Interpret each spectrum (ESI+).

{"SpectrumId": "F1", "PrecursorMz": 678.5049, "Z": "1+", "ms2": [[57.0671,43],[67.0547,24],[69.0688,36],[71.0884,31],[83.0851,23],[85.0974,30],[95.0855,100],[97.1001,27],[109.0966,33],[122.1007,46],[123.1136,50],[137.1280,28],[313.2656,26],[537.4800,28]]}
Composition C36H73NO8P+; not identified further. A better scan would help confirm this. Much of the strong signal is not assigned to this ion. RT = 26.3 min

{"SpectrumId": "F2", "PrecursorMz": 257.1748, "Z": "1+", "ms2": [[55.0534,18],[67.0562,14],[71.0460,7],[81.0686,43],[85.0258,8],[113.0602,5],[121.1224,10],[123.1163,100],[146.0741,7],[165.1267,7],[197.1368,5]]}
Ion formula probably C14H25O4+. Estimated probability 0.57. RT = 26.3 min.
Peak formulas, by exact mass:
- m/z 55.0534 C4H7+
- m/z 81.0686 C6H9+
- m/z 113.0602 C6H9O2+
- m/z 123.1163 C9H15+
- m/z 165.1267 C11H17O+ (loss of C3H8O3)

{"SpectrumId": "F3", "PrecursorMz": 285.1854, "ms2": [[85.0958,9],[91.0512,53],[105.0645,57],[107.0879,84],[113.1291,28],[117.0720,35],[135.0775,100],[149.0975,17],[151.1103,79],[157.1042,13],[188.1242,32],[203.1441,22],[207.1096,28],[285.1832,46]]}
Ion formula probably C19H25O2+. Much of the strong signal is not assigned to this ion. RT = 26.3 min

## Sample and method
Organism or sample type: Streptomyces sp.
Instrument: 6530A Q-TOF LC/MS
Preparation in this study: Bacterial extracts at 300 ng/uL, 2 uL injection, reverse phase C18 LC, positive electrospray ionization on an Agilent 6530A Q-TOF.
Sample metadata: latitude and longitude as deposited: 26.59 N, 102.03 W
Dataset: Mexican Actinobacterial Isolates
Keywords: Streptomyces, Nocardia, Natural products
Accession: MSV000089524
